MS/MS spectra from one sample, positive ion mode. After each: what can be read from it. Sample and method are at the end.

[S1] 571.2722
147.0437 / 36 <C9H7O2+>
215.0665 / 28
369.2255 / 62 <C18H34NaO6+>
386.2248 / 27
395.1292 / 29
411.2359 / 127 <C20H36NaO7+>
453.1736 / 25 <C20H30NaO10+>
467.2615 / 54 <C23H40NaO8+>
483.2567 / 53 <C23H40NaO9+>
485.2708 / 492 <C23H42NaO9+>
509.2700 / 44 <C25H42NaO9+>
527.2830 / 411 <C25H44NaO10+>
553.2592 / 45
571.2712 / 1000 <precursor>
Assignment: C26H44NaO12+; most likely C26H44O12 as [M+Na]+. No structure assigned. RT = 5.2 min

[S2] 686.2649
125.0597 / 29
137.0603 / 27
149.0595 / 143 <C9H9O2+>
161.0593 / 140 <C10H9O2+>
175.0751 / 145 <C11H11O2+>
177.0543 / 38
203.0699 / 38
221.0805 / 202 <C12H13O4+>
273.1114 / 1000 <C16H17O4+>
283.0967 / 36
309.1122 / 29
327.1217 / 273 <C19H19O5+>
339.1216 / 36
345.1324 / 231 <C19H21O6+>
Assignment: Tentatively COc1cc(C2Oc3c(OC)cc(C=COC4OC(CO)C(O)C(O)C4O)cc3C2CO)ccc1OC1OC(CO)C(O)C(O)C1O or a related isomer (C31H40O16, [M+NH4]+). Likely class: 2-arylbenzofuran flavonoids. RT = 4.9 min.
Candidates for C31H40O16 [M+NH4]+, with the chance of each: COc1cc(C2Oc3c(OC4OC(CO)C(O)C(O)C4O)cc(CCC=O)cc3C2CO)ccc1OC1OC(CO)C(O)C(O)C1O (in silico), p=0.07; COc1cc(C2Oc3c(OC)cc(C=COC4OC(CO)C(O)C(O)C4O)cc3C2CO)ccc1OC1OC(CO)C(O)C(O)C1O, p=0.06; something else, p=0.87

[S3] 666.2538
158.0959 / 39 <C11H12N+>
167.0699 / 55 <C9H11O3+>
289.0846 / 223
309.1105 / 103
321.1116 / 550 <C20H17O4+>
335.3607 / 52
336.2533 / 38
442.1988 / 41
474.1926 / 271 <C28H28NO6+>
486.1901 / 954 <C29H28NO6+>
504.2013 / 362 <C29H30NO7+>
636.2432 / 47 <C34H38NO11+>
648.2431 / 113 <C35H38NO11+>
666.2515 / 1000 <precursor>
Assignment: Best ion formula, uncertain: C35H40NO12+. RT = 4.5 min

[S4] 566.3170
115.0388 / 139 <C5H7O3+>
133.1011 / 518 <C10H13+>
147.1166 / 249 <C11H15+>
157.1006 / 163 <C12H13+>
175.1114 / 418 <C12H15O+>
185.0437 / 166 <C8H9O5+>
193.1222 / 678 <C12H17O2+>
211.1325 / 1000 <C12H19O3+>
215.1795 / 147 <C16H23+>
245.0648 / 155 <C10H13O7+>
257.1903 / 139 <C18H25O+>
265.1429 / 169 <C15H21O4+>
275.2000 / 275 <C18H27O2+>
293.2101 / 336 <C18H29O3+>
Assignment: C26H48NO12+; most likely C26H44O12 as [M+NH4]+. No structure assigned. RT = 5.2 min

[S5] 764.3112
137.0594 / 266 <C8H9O2+>
151.0387 / 455 <C8H7O3+>
163.0753 / 173 <C10H11O2+>
167.0699 / 85 <C9H11O3+>
181.0495 / 109 <C9H9O4+>
191.0698 / 1000 <C11H11O3+>
263.0902 / 262
335.3671 / 99
335.4004 / 94
355.1168 / 115 <C20H19O6+>
387.1425 / 651 <C21H23O7+>
517.1817 / 71
670.5315 / 80
746.1323 / 105
Assignment: Tentatively COc1cc(C2OC(c3cc(OC)c(OC(CO)C(O)c4ccc(OC5OC(CO)C(O)C(O)C5O)c(OC)c4)c(OC)c3)C3COCC23)ccc1O or a related isomer (C37H46O16, [M+NH4]+). RT = 5.1 min

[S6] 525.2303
191.0331 / 17 <C10H7O4+>
243.0475 / 19 <C8H12NaO7+>
245.0629 / 26 <C8H14NaO7+>
259.1674 / 20 <C15H24NaO2+>
277.1765 / 53 <C15H26NaO3+>
287.0372 / 41 <C9H12NaO9+>
289.0523 / 189 <C9H14NaO9+>
317.0646 / 42
421.2213 / 19
439.2299 / 66 <C21H36NaO8+>
463.2299 / 87 <C23H36NaO8+>
481.2400 / 286 <C23H38NaO9+>
507.2188 / 146 <C24H36NaO10+>
525.2311 / 1000 <precursor>
Assignment: C24H38NaO11+; most likely C24H38O11 as [M+Na]+. No structure assigned. RT = 5.2 min

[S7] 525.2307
245.0625 / 6 <C8H14NaO7+>
271.0409 / 8
277.1776 / 11 <C15H26NaO3+>
289.0522 / 27 <C9H14NaO9+>
339.1770 / 26 <C16H28NaO6+>
347.2559 / 5
363.0976 / 6
421.2183 / 16 <C21H34NaO7+>
439.2284 / 9 <C21H36NaO8+>
463.2294 / 6 <C23H36NaO8+>
481.2399 / 127 <C23H38NaO9+>
507.2174 / 16
525.2294 / 1000 <precursor>
Assignment: C24H38NaO11+; most likely C24H38O11 as [M+Na]+. No structure assigned. RT = 5.1 min

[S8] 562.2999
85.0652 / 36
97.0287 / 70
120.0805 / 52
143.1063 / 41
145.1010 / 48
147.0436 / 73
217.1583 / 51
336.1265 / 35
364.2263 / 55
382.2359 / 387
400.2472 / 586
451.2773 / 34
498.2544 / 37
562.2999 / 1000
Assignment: Mass differences fit C6H10O5 to 400.2472, C6H12O6 to 382.2359. Fragments with one fitting formula: 145.1010 C11H13+, 120.0805 C8H10N+, 97.0287 C5H5O2+, 85.0652 C5H9O+. RT = 5.2 min

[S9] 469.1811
81.0340 / 127 <C5H5O+>
83.0496 / 69 <C5H7O+>
109.0286 / 87 <C6H5O2+>
191.0810 / 503 <C10H11N2O2+>
289.1174 / 232 <C15H17N2O4+>
307.1278 / 1000 <C15H19N2O5+>
325.1388 / 866 <C15H21N2O6+>
331.1273 / 166 <C14H21NO8+•>
349.1375 / 150 <C14H23NO9+•>
389.1709 / 88 <C20H25N2O6+>
397.1396 / 172 <C21H21N2O6+>
415.1495 / 235 <C21H23N2O7+>
433.1594 / 285 <C21H25N2O8+>
451.1693 / 222 <C21H27N2O9+>
Assignment: Best ion formula, uncertain: C21H29N2O10+. RT = 4.5 min

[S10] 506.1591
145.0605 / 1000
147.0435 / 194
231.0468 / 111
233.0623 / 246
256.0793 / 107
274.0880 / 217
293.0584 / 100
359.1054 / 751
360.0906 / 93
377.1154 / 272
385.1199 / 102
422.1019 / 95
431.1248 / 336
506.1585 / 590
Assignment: Mass differences fit C5H7NO3 to 377.1154. Fragments with one fitting formula: 145.0605 C5H9N2O3+. RT = 4.9 min

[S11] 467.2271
69.0339 / 351 <C4H5O+>
71.0497 / 279 <C4H7O+>
81.0340 / 250 <C5H5O+>
89.1079 / 346
105.0700 / 234 <C8H9+>
119.0854 / 875 <C9H11+>
127.0385 / 395 <C6H7O3+>
127.1116 / 1000 <C8H15O+>
145.1010 / 863 <C11H13+>
147.1165 / 266 <C11H15+>
201.1633 / 830 <C15H21+>
219.1742 / 267 <C15H23O+>
231.0494 / 267 <C9H11O7+>
467.2217 / 326
Assignment: Best ion formula, uncertain: C24H35O9+. RT = 5.1 min

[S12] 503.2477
71.0497 / 158 <C4H7O+>
85.0288 / 231 <C4H5O2+>
109.1013 / 212 <C8H13+>
121.1011 / 271 <C9H13+>
127.0389 / 280 <C6H7O3+>
127.1117 / 191 <C8H15O+>
133.1011 / 1000 <C10H13+>
145.1009 / 146 <C11H13+>
147.1169 / 108 <C11H15+>
159.1169 / 139 <C12H15+>
189.1635 / 172 <C14H21+>
201.1634 / 367 <C15H21+>
219.1741 / 291 <C15H23O+>
255.1949 / 124 <C15H27O3+>
Assignment: C24H39O11+; most likely C24H38O11 as [M+H]+. No structure assigned. RT = 4.8 min

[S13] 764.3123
137.0594 / 135 <C8H9O2+>
151.0388 / 499 <C8H7O3+>
167.0696 / 89 <C9H11O3+>
179.0704 / 74 <C10H11O3+>
181.0500 / 114 <C9H9O4+>
191.0699 / 1000 <C11H11O3+>
203.0708 / 64 <C12H11O3+>
209.0801 / 70 <C11H13O4+>
235.0968 / 65 <C13H15O4+>
263.0908 / 222 <C14H15O5+>
335.3867 / 54
355.1167 / 165 <C20H19O6+>
369.1329 / 103 <C21H21O6+>
387.1429 / 530 <C21H23O7+>
Assignment: Tentatively COc1cc(C2OC(c3cc(OC)c(OC(CO)C(O)c4ccc(OC5OC(CO)C(O)C(O)C5O)c(OC)c4)c(OC)c3)C3COCC23)ccc1O or a related isomer (C37H46O16, [M+NH4]+). RT = 5.0 min

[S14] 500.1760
67.0185 / 53 <C4H3O+>
85.0287 / 76 <C4H5O2+>
97.0289 / 51 <C5H5O2+>
105.0702 / 85 <C8H9+>
113.0595 / 199 <C6H9O2+>
127.0390 / 112 <C6H7O3+>
128.0613 / 45
129.0697 / 65 <C10H9+>
133.0648 / 70 <C9H9O+>
161.0951 / 52
175.0751 / 375 <C11H11O2+>
189.0907 / 56 <C12H13O2+>
217.0855 / 1000 <C13H13O3+>
301.0463 / 46
Assignment: C22H30NO12+; most likely C22H26O12 as [M+NH4]+. No structure assigned. RT = 5.2 min.
Candidates for C22H26O12 [M+NH4]+, with the chance of each: C=C(CO)C1Oc2ccc(C(C)=O)cc2C1OC1OC(COC(=O)CC(=O)O)C(O)C(O)C1O (in silico), p=0.11; something else, p=0.89

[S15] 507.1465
82.9102 / 15
137.0595 / 19
201.0370 / 16
227.0526 / 18
243.0469 / 115 <C8H12NaO7+>
243.0986 / 141 <C13H16NaO3+>
245.0619 / 67
259.0931 / 61 <C13H16NaO4+>
287.0053 / 25
287.0370 / 462 <C9H12NaO9+>
289.0523 / 237 <C9H14NaO9+>
421.1461 / 110 <C19H26NaO9+>
463.1565 / 492 <C21H28NaO10+>
507.1464 / 1000 <precursor>
Assignment: Best ion formula, uncertain: C22H28NaO12+. RT = 4.6 min

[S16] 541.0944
97.0287 / 13
137.0460 / 24
185.0564 / 29
196.8275 / 10
293.0414 / 1000 <C15H10NaO5+>
293.1703 / 13
298.0195 / 16
365.1191 / 65
412.4387 / 13
455.0942 / 311 <C21H20NaO10+>
455.1909 / 24
497.1064 / 136 <C23H22NaO11+>
497.2354 / 79
523.0826 / 42 <C24H20NaO12+>
Assignment: [M+Na]+ of C24H22O13; probably O=C(O)CC(=O)OCC1OC(Oc2cc(O)c3c(=O)cc(-c4ccc(O)cc4)oc3c2)C(O)C(O)C1O or a near isomer. RT = 5.2 min.
Candidates for C24H22O13 [M+Na]+, with the chance of each: O=C(O)CC(=O)OCC1OC(Oc2cc(O)c3c(=O)cc(-c4ccc(O)cc4)oc3c2)C(O)C(O)C1O, p=0.16; Malonylgenistin, O=C(O)CC(=O)OCC1OC(Oc2cc(O)c3c(=O)c(-c4ccc(O)cc4)coc3c2)C(O)C(O)C1O, p=0.06; something else, p=0.78

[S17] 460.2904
71.0500 / 32
125.0961 / 100 <C8H13O+>
127.1115 / 31
143.1065 / 382 <C8H15O2+>
145.1012 / 35
147.1167 / 145 <C11H15+>
159.1167 / 31
217.1584 / 481 <C15H21O+>
234.9075 / 15
235.1688 / 1000 <C15H23O2+>
253.1793 / 750 <C15H25O3+>
306.3462 / 16
416.1109 / 70
419.1293 / 57
Assignment: C23H42NO8+; most likely C23H38O8 as [M+NH4]+. No structure assigned. RT = 5.1 min

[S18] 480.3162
109.1013 / 146 <C8H13+>
119.0856 / 102 <C9H11+>
121.1012 / 131 <C9H13+>
125.0962 / 116 <C8H13O+>
127.1116 / 288 <C8H15O+>
133.1011 / 851 <C10H13+>
143.1067 / 231 <C8H15O2+>
145.1011 / 151 <C11H13+>
159.1168 / 128 <C12H15+>
201.1634 / 643 <C15H21+>
219.1739 / 690 <C15H23O+>
237.1843 / 1000 <C15H25O2+>
255.1943 / 377
439.2284 / 153
Assignment: C23H46NO9+; most likely C23H42O9 as [M+NH4]+. No structure assigned. RT = 4.5 min

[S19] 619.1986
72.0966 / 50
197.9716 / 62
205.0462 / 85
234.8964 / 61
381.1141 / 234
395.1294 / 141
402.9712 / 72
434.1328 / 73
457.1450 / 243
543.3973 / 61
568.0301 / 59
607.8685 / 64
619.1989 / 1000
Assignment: Composition C28H36NaO14+; not identified further. This scan alone may not settle the call. RT = 4.5 min

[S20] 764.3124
137.0596 / 167 <C8H9O2+>
151.0387 / 482 <C8H7O3+>
167.0693 / 83
179.0697 / 89 <C10H11O3+>
181.0494 / 154 <C9H9O4+>
191.0699 / 1000 <C11H11O3+>
209.0795 / 83
263.0913 / 242 <C14H15O5+>
335.3491 / 65
335.3822 / 82
355.1176 / 171 <C20H19O6+>
357.1323 / 100 <C20H21O6+>
369.1322 / 84 <C21H21O6+>
387.1432 / 576 <C21H23O7+>
Assignment: Tentatively COc1cc(C2OC(c3cc(OC)c(OC(CO)C(O)c4ccc(OC5OC(CO)C(O)C(O)C5O)c(OC)c4)c(OC)c3)C3COCC23)ccc1O or a related isomer (C37H46O16, [M+NH4]+). RT = 5.0 min

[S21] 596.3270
71.0499 / 29
85.0288 / 44 <C4H5O2+>
107.0856 / 51 <C8H11+>
125.0961 / 398 <C8H13O+>
127.1115 / 63 <C8H15O+>
143.1065 / 1000 <C8H15O2+>
145.0494 / 41 <C6H9O4+>
145.1012 / 36
147.1168 / 35
167.1065 / 23
201.1636 / 68 <C15H21+>
219.1738 / 188 <C15H23O+>
237.1845 / 34
305.1589 / 477 <C14H25O7+>
Assignment: Best ion formula, uncertain: C27H50NO13+. RT = 4.5 min

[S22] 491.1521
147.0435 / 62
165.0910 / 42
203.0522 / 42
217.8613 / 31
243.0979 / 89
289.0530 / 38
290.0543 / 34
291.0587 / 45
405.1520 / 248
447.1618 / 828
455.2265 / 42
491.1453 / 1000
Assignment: Ranked ion formulas (unconfirmed): C19H27N2O13+ (score 0.14, explains 83%). Mass differences fit CO2 to 447.1618, C3H2O3 to 405.1520. RT = 5.3 min

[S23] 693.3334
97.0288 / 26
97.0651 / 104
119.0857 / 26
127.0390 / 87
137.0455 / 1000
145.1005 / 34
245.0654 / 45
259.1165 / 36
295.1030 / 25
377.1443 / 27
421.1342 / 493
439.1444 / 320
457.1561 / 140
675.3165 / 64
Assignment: Fragments with one fitting formula: 127.0390 C6H7O3+, 97.0651 C6H9O+. RT = 5.3 min

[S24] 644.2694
149.0601 / 107 <C9H9O2+>
167.0702 / 158 <C9H11O3+>
177.0540 / 176 <C10H9O3+>
181.0491 / 516 <C9H9O4+>
181.0852 / 126 <C10H13O3+>
191.0700 / 1000 <C11H11O3+>
209.0804 / 463 <C11H13O4+>
219.1007 / 77 <C13H15O3+>
263.0904 / 247 <C14H15O5+>
335.3553 / 77
335.3888 / 86
357.1319 / 108 <C20H21O6+>
385.1281 / 188 <C21H21O7+>
417.1548 / 115 <C22H25O8+>
Assignment: C33H42NO12+; most likely C33H38O12 as [M+NH4]+. No structure assigned. RT = 4.9 min

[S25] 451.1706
81.0339 / 283 <C5H5O+>
99.0444 / 117 <C5H7O2+>
109.0285 / 147 <C6H5O2+>
191.0811 / 1000 <C10H11N2O2+>
271.1073 / 121 <C15H15N2O3+>
289.1176 / 317 <C15H17N2O4+>
307.1281 / 856 <C15H19N2O5+>
325.1384 / 402 <C15H21N2O6+>
331.1282 / 404 <C17H19N2O5+>
349.1389 / 203 <C17H21N2O6+>
397.1389 / 166 <C21H21N2O6+>
415.1480 / 224
433.1581 / 120
451.1750 / 397 <precursor>
Assignment: Best ion formula, uncertain: C21H27N2O9+. Another ion of the same compound would help confirm this. RT = 4.4 min

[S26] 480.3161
95.0858 / 149 <C7H11+>
107.0857 / 142 <C8H11+>
109.1015 / 187 <C8H13+>
121.1011 / 182 <C9H13+>
127.1118 / 220 <C8H15O+>
133.1010 / 1000 <C10H13+>
143.1068 / 285 <C8H15O2+>
145.1010 / 203 <C11H13+>
159.1165 / 207 <C12H15+>
201.1634 / 794 <C15H21+>
219.1743 / 725 <C15H23O+>
237.1844 / 855 <C15H25O2+>
255.1953 / 443 <C15H27O3+>
439.2283 / 277
Assignment: C23H46NO9+; most likely C23H42O9 as [M+NH4]+. No structure assigned. RT = 4.5 min

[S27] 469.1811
81.0339 / 138 <C5H5O+>
83.0496 / 60 <C5H7O+>
109.0285 / 75 <C6H5O2+>
191.0811 / 599 <C10H11N2O2+>
289.1176 / 203 <C15H17N2O4+>
307.1281 / 1000 <C15H19N2O5+>
325.1387 / 900 <C15H21N2O6+>
331.1280 / 198 <C17H19N2O5+>
349.1387 / 154 <C17H21N2O6+>
389.1697 / 82 <C20H25N2O6+>
397.1385 / 153 <C21H21N2O6+>
415.1489 / 245 <C21H23N2O7+>
433.1597 / 252 <C21H25N2O8+>
451.1703 / 242 <C21H27N2O9+>
Assignment: Best ion formula, uncertain: C21H29N2O10+. RT = 4.4 min

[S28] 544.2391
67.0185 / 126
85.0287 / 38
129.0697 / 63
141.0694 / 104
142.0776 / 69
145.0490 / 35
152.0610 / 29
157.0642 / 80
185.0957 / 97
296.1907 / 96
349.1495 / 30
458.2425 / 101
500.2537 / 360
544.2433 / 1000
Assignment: Fragments with one fitting formula: 141.0694 C11H9+, 129.0697 C10H9+, 85.0287 C4H5O2+, 67.0185 C4H3O+. RT = 4.8 min

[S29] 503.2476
71.0498 / 139 <C4H7O+>
85.0287 / 224 <C4H5O2+>
109.1013 / 137 <C8H13+>
121.1011 / 218 <C9H13+>
127.0389 / 180 <C6H7O3+>
127.1119 / 139 <C8H15O+>
133.1011 / 1000 <C10H13+>
145.1012 / 143 <C11H13+>
159.1168 / 140 <C12H15+>
189.1636 / 159 <C14H21+>
201.1633 / 315 <C15H21+>
219.1737 / 329 <C15H23O+>
237.1842 / 115 <C15H25O2+>
457.1999 / 166
Assignment: C24H39O11+; most likely C24H38O11 as [M+H]+. No structure assigned. RT = 4.8 min

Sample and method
Organism: Chamaemelum nobile
Instrument: Orbitrap Fusion
Material: flower
Setting: botanical garden, adult live plants
Dataset: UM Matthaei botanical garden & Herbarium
